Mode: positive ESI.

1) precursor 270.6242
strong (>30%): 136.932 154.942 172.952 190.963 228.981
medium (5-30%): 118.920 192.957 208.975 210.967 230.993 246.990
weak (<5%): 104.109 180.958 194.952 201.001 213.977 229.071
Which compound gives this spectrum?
Reads as inorganic or metal-containing ion. Observed at 391 s.

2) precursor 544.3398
strong (>30%): 184.073 [C5H15NO4P+]
medium (5-30%): 104.107 [C5H14NO+] 125.000 [C2H6O4P+] 185.077 483.249 544.340 [C28H51NO7P+ precursor]
weak (<5%): 86.096 [C5H12N+] 146.982 258.111 484.253 526.330 [C28H49NO6P+ (H2O lost)] 542.321
What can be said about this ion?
Probably LPC 20:4, C28H50NO7P, as [M+H]+. Observed at 393 s.

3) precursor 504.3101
strong (>30%): 459.248 [C23H40O7P+ (C2H7N lost)]
medium (5-30%): 120.966 195.003 332.293 [C22H38NO+ (C3H9O6P lost)] 339.288 [C21H39O3+ (C4H8NO4P lost)] 340.294 363.290 [C23H39O3+ (C2H8NO4P lost)] 364.295 441.240 [C23H38O6P+ (C2H9NO lost)] 445.268 460.252 502.289
weak (<5%): 95.085 107.084 121.100 129.056 135.118 164.010 173.020 176.994 205.196 271.242 333.297 361.272 379.281 442.241 446.276 461.259
What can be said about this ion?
Ion formula C25H47NO7P+; adduct and structure open. Class: Glycerophospholipids. A better scan would help confirm this. Observed at 411 s.

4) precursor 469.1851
strong (>30%): 149.023 [C8H5O3+] 383.112 [C21H19O7+ (C5H10O lost)]
medium (5-30%): 150.027 217.087 235.096 [C13H15O4+] 308.328 384.115 469.188 [C26H29O8+ precursor]
weak (<5%): 167.035 199.076 [C13H11O2+] 218.089 253.106 297.038 303.157 401.121
Identity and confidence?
Best ion formula, uncertain: C26H29O8+. Observed at 430 s.
Possible structures for C26H28O8 [M+H]+ (probability): CC1(C)COC(=O)c2ccccc2C(=O)OCC(C)(C)COC(=O)c2ccccc2C(=O)OC1: 36% | CC1(C)COC(=O)c2ccc(cc2)C(=O)OCC(C)(C)COC(=O)c2ccc(cc2)C(=O)OC1: 8% | CC1(C)COC(=O)c2cccc(c2)C(=O)OCC(C)(C)COC(=O)c2cccc(c2)C(=O)OC1: 6% | other: 50%

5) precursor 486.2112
strong (>30%): 149.023 [C8H5O3+] 217.086 [C13H13O3+] 235.097 [C13H15O4+] 383.112 [C21H19O7+ (C5H13NO lost)] 469.186 [C26H29O8+ (NH3 lost)]
medium (5-30%): 150.027 199.074 [C13H11O2+] 218.088 253.108 341.305 342.310 343.307 384.116 385.123 401.128 470.188
weak (<5%): 383.061 402.123
What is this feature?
C26H32NO8+; most likely C26H28O8 as [M+NH4]+. No structure assigned. Observed at 430 s.
Possible structures for C26H28O8 [M+NH4]+ (probability): CC1(C)COC(=O)c2ccc(cc2)C(=O)OCC(C)(C)COC(=O)c2ccc(cc2)C(=O)OC1: 23% | CC1(C)COC(=O)c2cccc(c2)C(=O)OCC(C)(C)COC(=O)c2cccc(c2)C(=O)OC1: 20% | CC1(C)COC(=O)c2ccccc2C(=O)OCC(C)(C)COC(=O)c2ccccc2C(=O)OC1: 17% | O=C1OCCCCCOC(=O)c2ccc(cc2)C(=O)OCCCCCOC(=O)c2ccc1cc2: 4% | other: 36%

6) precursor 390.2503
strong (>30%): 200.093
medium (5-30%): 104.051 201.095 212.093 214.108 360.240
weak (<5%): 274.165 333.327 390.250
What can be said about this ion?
Unknown. Observed at 439 s.

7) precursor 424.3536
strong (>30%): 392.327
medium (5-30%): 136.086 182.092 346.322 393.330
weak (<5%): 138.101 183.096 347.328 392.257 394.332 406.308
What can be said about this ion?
Formula candidates: C24H46N3O3+ (56% of fragment height). Losses from the precursor: CH4O to 392.327. Observed at 440 s.

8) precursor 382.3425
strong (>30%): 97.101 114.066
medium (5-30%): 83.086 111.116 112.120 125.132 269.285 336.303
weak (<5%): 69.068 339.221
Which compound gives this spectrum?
Formula candidates: C22H44N3O2+ (68% of fragment height). If right, neutral C22H43N3O2, [M+H]+. Assuming C22H44N3O2+: fragments: 125.132 C9H17+, 114.066 C4H8N3O+, 111.116 C8H15+, 97.101 C7H13+, 83.086 C6H11+. Observed at 446 s.

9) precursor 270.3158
strong (>30%): 270.315 [C18H40N+ precursor]
medium (5-30%): 71.085 [C5H11+ (C13H29N lost)] 85.101 [C6H13+ (C12H27N lost)]
What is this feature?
Ion formula C18H40N+; adduct and structure open. Class: Organonitrogen compounds. Observed at 451 s.

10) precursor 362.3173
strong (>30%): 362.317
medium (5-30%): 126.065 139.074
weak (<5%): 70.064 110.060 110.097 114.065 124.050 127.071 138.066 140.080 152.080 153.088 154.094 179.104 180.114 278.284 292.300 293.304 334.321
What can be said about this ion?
Losses from the precursor: CO to 334.321. By mass alone: 138.066 C6H8N3O+, 126.065 C5H8N3O+, 124.050 C5H6N3O+, 110.097 C7H12N+, 110.060 C6H8NO+. Observed at 451 s.

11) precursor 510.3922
strong (>30%): 104.107 [C5H14NO+] 184.074 [C5H15NO4P+] 510.392 [C26H57NO6P+ precursor]
medium (5-30%): 86.096 [C5H12N+] 124.999 [C2H6O4P+] 427.137
weak (<5%): 105.110 508.586
Annotation?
Probably LPC O-18:0, C26H56NO6P, as [M+H]+. Observed at 451 s.

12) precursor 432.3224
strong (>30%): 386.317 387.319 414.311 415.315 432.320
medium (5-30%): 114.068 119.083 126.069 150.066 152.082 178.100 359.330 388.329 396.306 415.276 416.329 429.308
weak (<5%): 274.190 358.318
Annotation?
Best ion formula, uncertain: C25H42N3O3+. Observed at 452 s.

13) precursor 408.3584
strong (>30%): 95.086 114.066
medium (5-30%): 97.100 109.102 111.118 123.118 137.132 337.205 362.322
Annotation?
Formula candidates: C24H46N3O2+ (52% of fragment height). If right, neutral C24H45N3O2, [M+H]+. Assuming C24H46N3O2+: main product ions: 137.132 C10H17+, 114.066 C4H8N3O+, 97.100 C7H13+, 95.086 C7H11+. Observed at 457 s.

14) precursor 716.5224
strong (>30%): 306.279 [C20H36NO+]
medium (5-30%): 282.280 307.283 313.275 [C22H35N+•]
weak (<5%): 184.073 308.288 314.275 577.526
What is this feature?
Tentatively LNAPE 16:0/N-18:2, CCCCCC=CCC=CCCCCCCCC(=O)NCCOP(=O)(O)OCC(O)COC(=O)CCCCCCCCCCCCCCC or a related isomer (C39H74NO8P, [M+H]+). Class: Glycerophospholipids. Observed at 469 s.
Possible structures for C39H74NO8P [M+H]+ (probability): LNAPE 16:0/N-18:2, CCCCCC=CCC=CCCCCCCCC(=O)NCCOP(=O)(O)OCC(O)COC(=O)CCCCCCCCCCCCCCC: 69% | CCCCCC=CCC=CCCCCCCCC(=O)NCCOP(=O)(O)OCC(COCCCCCCCCCCCCCC)OC(C)=O: 8% | CCCCCC=CCC=CCCCCCCCC(=O)NCCOP(=O)(O)OCC(COCCCCCCCCCCC(C)C)OC(=O)CC: 4% | other: 19%

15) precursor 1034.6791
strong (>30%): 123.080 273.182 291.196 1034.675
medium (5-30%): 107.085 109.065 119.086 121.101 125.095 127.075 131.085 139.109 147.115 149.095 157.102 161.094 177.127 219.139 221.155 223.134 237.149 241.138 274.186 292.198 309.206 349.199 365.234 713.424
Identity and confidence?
By mass alone: 127.075 C7H11O2+, 123.080 C8H11O+, 121.101 C9H13+, 119.086 C9H11+, 109.065 C7H9O+, 107.085 C8H11+. Observed at 503 s.

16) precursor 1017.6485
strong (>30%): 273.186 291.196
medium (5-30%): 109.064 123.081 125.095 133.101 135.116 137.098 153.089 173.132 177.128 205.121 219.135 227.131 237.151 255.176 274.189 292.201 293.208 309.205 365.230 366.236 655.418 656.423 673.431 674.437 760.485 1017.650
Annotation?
By mass alone: 173.132 C13H17+, 135.116 C10H15+, 133.101 C10H13+. Observed at 505 s.

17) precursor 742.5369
strong (>30%): 306.280 308.294 [C20H38NO+]
medium (5-30%): 184.072 [C5H15NO4P+] 307.283 309.298 313.275 [C22H35N+•] 337.275 [C24H35N+•] 339.291 [C24H37N+•] 433.233 [C21H38O7P+] 434.240 603.534 [C39H71O4+ (C2H6NO4P lost)] 604.532 739.453 739.505
weak (<5%): 120.965 135.119 195.003 265.255 314.276 338.279 435.240 601.515 703.476 740.456 740.506
Identity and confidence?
Best ion formula, uncertain: C41H77NO8P+. Observed at 523 s.
Possible structures for C41H76NO8P [M+H]+ (probability): LNAPE 18:1/N-18:2, CCCCCC=CCC=CCCCCCCCC(=O)NCCOP(=O)(O)OCC(O)COC(=O)CCCCCCCC=CCCCCCCCC: 30% | other: 70%

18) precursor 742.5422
strong (>30%): 306.280 [C20H36NO+] 308.295 [C20H38NO+]
medium (5-30%): 184.073 [C5H15NO4P+] 307.283 309.298 313.275 [C22H35N+•] 337.277 [C24H35N+•] 339.287 433.233 [C21H38O7P+] 434.237 601.520 [C39H69O4+ (C2H8NO4P lost)] 603.532 [C39H71O4+ (C2H6NO4P lost)]
weak (<5%): 164.007 314.273 338.280 435.234 602.533 604.544 739.515 740.525
Identity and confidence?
Best ion formula, uncertain: C41H77NO8P+. Class: Glycerophospholipids. Observed at 573 s.

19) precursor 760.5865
strong (>30%): 184.073 [C5H15NO4P+]
medium (5-30%): 158.962 216.924 226.950 420.881 760.589 [C42H83NO8P+ precursor]
weak (<5%): 125.001 146.981 185.077 218.915 352.897
What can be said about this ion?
Probably PC 34:1, C42H82NO8P, as [M+H]+. This ion alone may not settle the call. Observed at 727 s.

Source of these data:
Source given for the study: food metagenome
Instrument: maXis
Preparation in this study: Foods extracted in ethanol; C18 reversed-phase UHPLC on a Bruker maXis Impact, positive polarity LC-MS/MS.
Sample: dose: 10x dilution; material: food; extract: ethanol; method: C18 RP-UHPLC, positive mode, maXis Impact
Dataset: FOOD Project - Plate 1
Accession: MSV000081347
